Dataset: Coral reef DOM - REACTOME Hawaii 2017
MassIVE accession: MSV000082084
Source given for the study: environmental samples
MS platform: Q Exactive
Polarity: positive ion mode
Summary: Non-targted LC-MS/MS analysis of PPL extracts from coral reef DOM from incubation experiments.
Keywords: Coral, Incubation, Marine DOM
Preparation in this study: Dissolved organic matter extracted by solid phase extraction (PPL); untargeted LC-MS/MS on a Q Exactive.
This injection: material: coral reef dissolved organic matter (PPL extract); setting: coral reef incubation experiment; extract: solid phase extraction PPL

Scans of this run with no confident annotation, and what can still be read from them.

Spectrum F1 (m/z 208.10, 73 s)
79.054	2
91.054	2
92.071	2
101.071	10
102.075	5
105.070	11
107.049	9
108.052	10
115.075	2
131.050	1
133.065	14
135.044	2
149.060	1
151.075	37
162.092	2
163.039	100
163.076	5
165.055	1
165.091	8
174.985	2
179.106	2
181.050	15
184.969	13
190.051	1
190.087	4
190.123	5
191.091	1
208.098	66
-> No annotation.

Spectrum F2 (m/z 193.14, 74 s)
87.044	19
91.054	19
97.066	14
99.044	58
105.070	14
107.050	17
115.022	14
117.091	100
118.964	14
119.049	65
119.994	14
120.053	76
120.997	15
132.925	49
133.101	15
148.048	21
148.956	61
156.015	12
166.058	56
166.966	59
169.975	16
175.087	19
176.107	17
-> Not annotated.

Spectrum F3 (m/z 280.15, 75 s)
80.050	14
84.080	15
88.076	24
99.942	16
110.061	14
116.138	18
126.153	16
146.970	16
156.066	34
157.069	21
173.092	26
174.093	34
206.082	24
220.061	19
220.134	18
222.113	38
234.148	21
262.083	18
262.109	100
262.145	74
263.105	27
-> By mass alone: 173.092 C7H13N2O3+, 88.076 C4H10NO+, 84.080 C5H10N+, 80.050 C5H6N+.

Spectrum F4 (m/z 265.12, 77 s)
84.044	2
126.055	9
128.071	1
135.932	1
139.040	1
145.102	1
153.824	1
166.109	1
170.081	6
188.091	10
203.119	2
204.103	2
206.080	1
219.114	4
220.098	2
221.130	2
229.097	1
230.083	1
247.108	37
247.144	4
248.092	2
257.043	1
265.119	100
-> By mass alone: 170.081 C8H12NO3+, 126.055 C6H8NO2+.

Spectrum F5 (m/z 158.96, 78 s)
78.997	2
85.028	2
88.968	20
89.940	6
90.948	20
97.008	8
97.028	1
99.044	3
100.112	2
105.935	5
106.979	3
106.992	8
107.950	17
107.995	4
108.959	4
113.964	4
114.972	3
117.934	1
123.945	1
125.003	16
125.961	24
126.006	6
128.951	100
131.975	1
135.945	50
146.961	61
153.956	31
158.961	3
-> Likely inorganic or metal-containing ion.

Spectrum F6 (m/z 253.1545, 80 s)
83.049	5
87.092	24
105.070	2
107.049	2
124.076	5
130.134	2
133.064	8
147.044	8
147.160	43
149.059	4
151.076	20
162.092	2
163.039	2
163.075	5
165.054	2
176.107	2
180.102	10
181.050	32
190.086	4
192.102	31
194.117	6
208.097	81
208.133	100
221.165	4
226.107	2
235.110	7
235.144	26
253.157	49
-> By mass alone: 147.160 C6H19N4+, 124.076 C7H10NO+, 87.092 C4H11N2+, 83.049 C5H7O+.

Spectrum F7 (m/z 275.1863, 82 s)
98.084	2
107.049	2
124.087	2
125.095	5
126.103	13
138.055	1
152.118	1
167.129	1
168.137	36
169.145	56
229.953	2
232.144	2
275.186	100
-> By mass alone: 169.145 C8H17N4+, 126.103 C6H12N3+.

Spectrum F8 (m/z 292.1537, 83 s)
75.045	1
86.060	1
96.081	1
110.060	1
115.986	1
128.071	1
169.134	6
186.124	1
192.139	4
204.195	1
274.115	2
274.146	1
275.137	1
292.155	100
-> By mass alone: 169.134 C9H17N2O+, 128.071 C6H10NO2+, 96.081 C6H10N+, 86.060 C4H8NO+.
